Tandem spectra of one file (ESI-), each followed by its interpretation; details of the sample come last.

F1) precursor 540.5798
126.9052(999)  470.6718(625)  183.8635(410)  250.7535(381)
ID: Reads as inorganic or metal-containing ion. This scan alone may not settle the call. Confidence 0.78. Retention 5.8 min.

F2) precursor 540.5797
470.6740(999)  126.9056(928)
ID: Reads as inorganic or metal-containing ion. This scan alone may not settle the call. Confidence 0.78. Retention 5.8 min.

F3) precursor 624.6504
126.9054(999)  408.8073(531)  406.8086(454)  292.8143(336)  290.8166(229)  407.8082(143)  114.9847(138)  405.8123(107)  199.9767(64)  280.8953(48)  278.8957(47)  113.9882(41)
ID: Reads as inorganic or metal-containing ion. Confidence 0.80. Retention 5.9 min.

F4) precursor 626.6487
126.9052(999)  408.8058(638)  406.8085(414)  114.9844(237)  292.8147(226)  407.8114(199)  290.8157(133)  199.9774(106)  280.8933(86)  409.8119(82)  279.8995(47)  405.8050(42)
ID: Reads as inorganic or metal-containing ion. Confidence 0.80. Retention 5.9 min.

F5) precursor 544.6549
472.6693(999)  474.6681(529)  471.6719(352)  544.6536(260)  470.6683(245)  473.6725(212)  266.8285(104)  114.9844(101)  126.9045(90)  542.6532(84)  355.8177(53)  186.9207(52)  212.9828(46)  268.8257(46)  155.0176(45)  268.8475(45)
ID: Reads as inorganic or metal-containing ion. Confidence 0.80. Retention 5.9 min.

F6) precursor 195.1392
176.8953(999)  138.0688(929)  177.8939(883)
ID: Ion formula C12H19O2-; adduct and structure open. Some main peaks are unassigned, so the spectrum may be mixed. Retention 6.0 min.

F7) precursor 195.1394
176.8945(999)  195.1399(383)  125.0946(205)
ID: Ion formula C12H19O2-; adduct and structure open. This scan alone may not settle the call. Some main peaks are unassigned, so the spectrum may be mixed. Retention 6.0 min.

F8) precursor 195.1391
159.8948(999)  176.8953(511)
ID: Ion formula probably C12H19O2-. Some main peaks are unassigned, so the spectrum may be mixed. Retention 6.0 min.

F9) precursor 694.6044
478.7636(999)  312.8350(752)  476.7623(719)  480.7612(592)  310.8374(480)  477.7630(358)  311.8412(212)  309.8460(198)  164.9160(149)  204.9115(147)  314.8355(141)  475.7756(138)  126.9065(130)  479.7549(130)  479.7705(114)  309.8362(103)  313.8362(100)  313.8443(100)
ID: Reads as inorganic or metal-containing ion. Confidence 0.80. Retention 6.3 min.

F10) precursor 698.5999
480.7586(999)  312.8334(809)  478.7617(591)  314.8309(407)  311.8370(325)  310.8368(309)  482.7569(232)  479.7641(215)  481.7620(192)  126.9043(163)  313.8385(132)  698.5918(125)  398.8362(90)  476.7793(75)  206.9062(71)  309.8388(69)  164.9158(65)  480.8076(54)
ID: Reads as inorganic or metal-containing ion. Confidence 0.80. Retention 6.3 min.

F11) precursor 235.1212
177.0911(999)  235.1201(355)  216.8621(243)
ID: Ion formula probably C11H15N4O2-. This scan alone may not settle the call. Confidence 0.77. Retention 6.3 min.
Peak assignments: 177.0911 C9H11N3O-•; 235.1201 C11H15N4O2- precursor

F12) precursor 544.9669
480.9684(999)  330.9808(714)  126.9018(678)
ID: Reads as inorganic or metal-containing ion. Confidence 0.80. Retention 6.7 min.

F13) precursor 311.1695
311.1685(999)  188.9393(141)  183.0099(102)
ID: Ion formula C17H27O3S-; adduct and structure open. This scan alone may not settle the call. Retention 6.9 min.

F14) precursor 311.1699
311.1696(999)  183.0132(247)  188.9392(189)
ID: C17H27O3S-; most likely C17H28O3S as [M-H]-. No structure assigned. Likely class: Benzene and substituted derivatives. This scan alone may not settle the call. Confidence 0.89. Retention 6.9 min.
Peak assignments: 183.0132 C8H7O3S-; 311.1696 C17H27O3S- precursor
Possible structures for C17H28O3S [M-H]- (probability): 4-undecan-3-ylbenzenesulfonic acid, CCCCCCCCC(CC)c1ccc(S(=O)(=O)O)cc1 10%; 4-undecylbenzenesulfonic acid, CCCCCCCCCCCc1ccc(S(=O)(=O)O)cc1 5%; C11-LAS, CCCCCCC(CCCC)c1ccc(S(=O)(=O)O)cc1 4%; 4-undecan-6-ylbenzenesulfonic acid, CCCCCC(CCCCC)c1ccc(S(=O)(=O)O)cc1 3%; not listed 78%

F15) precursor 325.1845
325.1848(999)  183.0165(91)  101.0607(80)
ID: Ion formula C18H29O3S-; adduct and structure open. This scan alone may not settle the call. Retention 7.2 min.

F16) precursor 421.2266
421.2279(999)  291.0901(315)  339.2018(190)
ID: C20H37O7S-; most likely C20H38O7S as [M-H]-. No structure assigned. This scan alone may not settle the call. Confidence 0.71. Retention 7.2 min.
Peak assignments: 291.0901 C12H19O6S-; 421.2279 C20H37O7S- precursor
Possible structures for C20H38O7S [M-H]- (probability): Docusate, CCCCC(CC)COC(=O)CC(C(=O)OCC(CC)CCCC)S(=O)(=O)O 27%; dioctyl 2-(trioxidanylsulfanyl)butanedioate, CCCCCCCCOC(=O)CC(SOOO)C(=O)OCCCCCCCC 5%; bis(2-ethylhexyl) 2-(trioxidanylsulfanyl)butanedioate, CCCCC(CC)COC(=O)CC(SOOO)C(=O)OCC(CC)CCCC 4%; 1,4-dioxo-1,4-bis(2-propylpentoxy)butane-2-sulfonic acid, CCCC(CCC)COC(=O)CC(C(=O)OCC(CCC)CCC)S(=O)(=O)O 3%; not listed 61%

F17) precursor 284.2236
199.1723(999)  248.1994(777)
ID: Ion formula C16H30NO3-; adduct and structure open. This scan alone may not settle the call. Retention 7.5 min.

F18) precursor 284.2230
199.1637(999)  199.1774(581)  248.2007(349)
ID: Ion formula C16H30NO3-; adduct and structure open. This scan alone may not settle the call. Some main peaks are unassigned, so the spectrum may be mixed. Retention 7.6 min.

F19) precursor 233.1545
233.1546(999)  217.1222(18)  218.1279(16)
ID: Ion formula C15H21O2-; adduct and structure open. This scan alone may not settle the call. Retention 7.8 min.

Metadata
Source: Asparagopsis taxiformis
MS platform: Bruker timsTOF
Sample: time: Winter; sampling year: 2021; material: gametophyte thalli; site: Shikmona; temp: 20
Project: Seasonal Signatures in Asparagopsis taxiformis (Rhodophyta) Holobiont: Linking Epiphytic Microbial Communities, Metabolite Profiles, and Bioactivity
